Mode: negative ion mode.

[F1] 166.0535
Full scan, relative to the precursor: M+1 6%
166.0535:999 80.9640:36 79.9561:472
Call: Tentative formulas, best first: C5H12NO3S- (score 0.60, explains 64%). If right, neutral C5H13NO3S, [M-H]-. tR 10.8 min. CE 35.

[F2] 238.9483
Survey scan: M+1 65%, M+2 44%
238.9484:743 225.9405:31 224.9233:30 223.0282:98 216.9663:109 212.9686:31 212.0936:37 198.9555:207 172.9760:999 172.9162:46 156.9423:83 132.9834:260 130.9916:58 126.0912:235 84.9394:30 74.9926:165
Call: Reads as inorganic or metal-containing ion. Confidence 0.80. tR 10.8 min. CE 35.

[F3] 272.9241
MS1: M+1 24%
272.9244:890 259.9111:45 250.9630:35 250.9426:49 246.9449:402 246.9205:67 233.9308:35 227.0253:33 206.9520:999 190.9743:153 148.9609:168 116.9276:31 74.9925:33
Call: Reads as inorganic or metal-containing ion. Confidence 0.80. tR 10.8 min. CE 35.

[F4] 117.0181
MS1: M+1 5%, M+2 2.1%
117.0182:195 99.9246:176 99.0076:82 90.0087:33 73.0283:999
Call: Likely Succinic acid, O=C(O)CCC(=O)O (C4H6O4, [M-H]-). Confidence 0.72. tR 10.9 min. CE 35.
Annotated peaks: 73.0283 C3H5O2- | 99.0076 C4H3O3- | 117.0182 C4H5O4- precursor
Structure candidates for C4H6O4 [M-H]-, most likely first: Succinic acid, O=C(O)CCC(=O)O 0.72 | other 0.28

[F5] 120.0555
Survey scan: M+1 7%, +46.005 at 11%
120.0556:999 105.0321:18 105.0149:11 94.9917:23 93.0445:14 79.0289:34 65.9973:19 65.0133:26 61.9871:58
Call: Neutral losses: HCN to 93.0445. By mass alone: 93.0445 C5H5N2-, 79.0289 C4H3N2-. tR 10.9 min. CE 35.

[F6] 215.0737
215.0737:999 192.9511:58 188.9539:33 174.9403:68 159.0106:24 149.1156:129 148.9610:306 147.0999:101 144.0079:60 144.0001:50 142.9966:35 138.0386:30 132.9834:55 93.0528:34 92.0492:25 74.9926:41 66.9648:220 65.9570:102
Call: No confident match or formula. tR 10.9 min. CE 35.

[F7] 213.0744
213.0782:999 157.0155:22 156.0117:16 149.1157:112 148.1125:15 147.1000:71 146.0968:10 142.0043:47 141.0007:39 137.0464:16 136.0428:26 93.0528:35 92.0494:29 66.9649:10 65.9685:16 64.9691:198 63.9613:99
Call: By mass alone: 146.0968 C10H12N-, 92.0494 C6H6N-. The spectrum may be mixed. tR 11.0 min. CE 35.

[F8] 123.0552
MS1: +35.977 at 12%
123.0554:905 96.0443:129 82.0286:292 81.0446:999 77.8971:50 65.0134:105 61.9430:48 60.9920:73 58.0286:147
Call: Neutral losses: HCN to 96.0443, C2H2O to 81.0446. By mass alone: 82.0286 C4H4NO-, 81.0446 C4H5N2-. tR 11.0 min. CE 35.

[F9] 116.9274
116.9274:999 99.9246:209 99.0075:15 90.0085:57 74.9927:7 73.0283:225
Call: No annotation. tR 11.0 min. CE 35.

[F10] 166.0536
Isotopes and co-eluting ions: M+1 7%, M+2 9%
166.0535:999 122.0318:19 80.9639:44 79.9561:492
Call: Tentative formulas, best first: C5H12NO3S- (score 0.72, explains 65%). If right, neutral C5H13NO3S, [M-H]-. tR 11.0 min. CE 35.

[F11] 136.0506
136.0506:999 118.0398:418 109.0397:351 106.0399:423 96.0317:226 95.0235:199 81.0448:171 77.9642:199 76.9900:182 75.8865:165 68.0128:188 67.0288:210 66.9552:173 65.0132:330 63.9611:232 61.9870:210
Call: Ion formula probably C6H6N3O-. This scan alone may not settle the call. Confidence 0.86. tR 11.0 min. CE 35.
Annotated peaks: 65.0132 C3HN2- | 67.0288 C3H3N2- | 68.0128 C3H2NO- | 81.0448 C4H5N2- | 95.0235 C4H3N2O- | 96.0317 C4H4N2O-• | 106.0399 C5H4N3- | 109.0397 C5H5N2O- | 118.0398 C6H4N3- | 136.0506 C6H6N3O- precursor

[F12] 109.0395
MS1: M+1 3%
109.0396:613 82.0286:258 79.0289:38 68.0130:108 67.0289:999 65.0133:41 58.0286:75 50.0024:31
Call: Neutral losses: HCN to 82.0286, C2H2O to 67.0289. By mass alone: 82.0286 C4H4NO-, 68.0130 C3H2NO-, 67.0289 C3H3N2-. tR 11.1 min. CE 35.

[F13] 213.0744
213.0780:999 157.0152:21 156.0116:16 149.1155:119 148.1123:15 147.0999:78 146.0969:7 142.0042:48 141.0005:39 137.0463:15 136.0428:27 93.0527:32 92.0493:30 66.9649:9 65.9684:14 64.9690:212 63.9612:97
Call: By mass alone: 92.0493 C6H6N-. The spectrum may be mixed. tR 11.1 min. CE 35.

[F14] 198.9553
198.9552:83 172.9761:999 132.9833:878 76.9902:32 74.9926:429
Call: Reads as inorganic or metal-containing ion. Confidence 0.80. The spectrum may be mixed. tR 11.2 min. CE 35.

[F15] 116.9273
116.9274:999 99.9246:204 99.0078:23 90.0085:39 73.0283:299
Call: No annotation. tR 11.2 min. CE 35.

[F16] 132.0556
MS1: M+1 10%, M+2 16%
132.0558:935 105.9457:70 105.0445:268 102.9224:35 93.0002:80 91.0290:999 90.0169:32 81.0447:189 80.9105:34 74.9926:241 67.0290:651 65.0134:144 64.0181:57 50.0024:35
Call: Ion formula probably C7H6N3-. This spectrum alone may not be enough to confirm it. Confidence 0.70. tR 11.2 min. CE 35.
Annotated peaks: 64.0181 C4H2N- | 65.0134 C3HN2- | 67.0290 C3H3N2- | 91.0290 C5H3N2- | 105.0445 C6H5N2- | 132.0558 C7H6N3- precursor

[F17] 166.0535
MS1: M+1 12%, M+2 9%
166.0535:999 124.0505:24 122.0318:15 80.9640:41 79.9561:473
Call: Tentative formulas, best first: C5H12NO3S- (score 0.64, explains 50%). If right, neutral C5H13NO3S, [M-H]-. tR 11.2 min. CE 35.

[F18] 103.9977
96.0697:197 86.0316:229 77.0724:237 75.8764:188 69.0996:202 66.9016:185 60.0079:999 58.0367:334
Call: Neutral losses: CO2 to 60.0079. tR 11.2 min. CE 35.

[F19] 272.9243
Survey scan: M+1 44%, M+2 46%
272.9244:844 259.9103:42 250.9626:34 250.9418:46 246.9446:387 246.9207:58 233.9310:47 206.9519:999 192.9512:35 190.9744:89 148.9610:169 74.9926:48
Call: Reads as inorganic or metal-containing ion. Confidence 0.80. tR 11.3 min. CE 35.

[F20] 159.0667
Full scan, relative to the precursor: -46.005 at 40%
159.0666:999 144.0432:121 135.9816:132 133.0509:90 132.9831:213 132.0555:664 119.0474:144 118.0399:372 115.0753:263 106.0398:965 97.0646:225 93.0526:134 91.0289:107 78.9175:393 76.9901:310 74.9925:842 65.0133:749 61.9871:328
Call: Ion formula probably C8H7N4-. This spectrum alone may not be enough to confirm it. Confidence 0.80. tR 11.3 min. CE 35.
Annotated peaks: 65.0133 C3HN2- | 91.0289 C5H3N2- | 106.0398 C5H4N3- | 118.0399 C6H4N3- | 119.0474 C6H5N3-• | 132.0555 C7H6N3- | 133.0509 C6H5N4- | 144.0432 C7H4N4-• | 159.0666 C8H7N4- precursor

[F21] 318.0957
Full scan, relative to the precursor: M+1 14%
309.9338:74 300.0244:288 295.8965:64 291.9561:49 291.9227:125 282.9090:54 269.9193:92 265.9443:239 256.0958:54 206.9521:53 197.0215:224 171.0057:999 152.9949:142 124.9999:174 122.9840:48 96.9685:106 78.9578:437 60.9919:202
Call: Tentative formulas, best first: C9H21NO9P- (score 0.30, explains 58%). tR 11.3 min. CE 35.

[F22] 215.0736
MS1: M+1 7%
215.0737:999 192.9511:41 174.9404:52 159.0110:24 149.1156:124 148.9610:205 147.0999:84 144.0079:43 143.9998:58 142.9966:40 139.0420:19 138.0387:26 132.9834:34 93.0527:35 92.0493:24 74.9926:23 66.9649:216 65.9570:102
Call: Not annotated. tR 11.4 min. CE 35.

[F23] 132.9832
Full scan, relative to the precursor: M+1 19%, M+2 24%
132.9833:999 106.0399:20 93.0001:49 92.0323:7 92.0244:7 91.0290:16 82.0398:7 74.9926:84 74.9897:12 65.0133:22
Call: Unassigned. tR 11.4 min. CE 35.

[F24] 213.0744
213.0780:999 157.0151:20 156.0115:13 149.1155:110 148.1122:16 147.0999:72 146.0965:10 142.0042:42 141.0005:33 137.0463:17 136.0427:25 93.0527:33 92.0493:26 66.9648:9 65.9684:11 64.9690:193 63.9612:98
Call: By mass alone: 146.0965 C10H12N-, 92.0493 C6H6N-. The spectrum may be mixed. tR 11.4 min. CE 35.

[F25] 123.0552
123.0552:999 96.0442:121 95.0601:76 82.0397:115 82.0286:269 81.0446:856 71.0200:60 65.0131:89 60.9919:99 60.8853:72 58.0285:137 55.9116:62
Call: Neutral losses: HCN to 96.0442, C2H2O to 81.0446. By mass alone: 95.0601 C5H7N2-, 82.0397 C3H4N3-, 82.0286 C4H4NO-, 81.0446 C4H5N2-. tR 11.4 min. CE 35.

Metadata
Acquired on: Q Exactive
Preparation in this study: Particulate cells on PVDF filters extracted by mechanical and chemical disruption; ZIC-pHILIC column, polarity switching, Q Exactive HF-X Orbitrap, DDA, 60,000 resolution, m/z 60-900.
Run type: standard
Method: HILIC negative mode DDA
Material: standard mix of compounds in water
This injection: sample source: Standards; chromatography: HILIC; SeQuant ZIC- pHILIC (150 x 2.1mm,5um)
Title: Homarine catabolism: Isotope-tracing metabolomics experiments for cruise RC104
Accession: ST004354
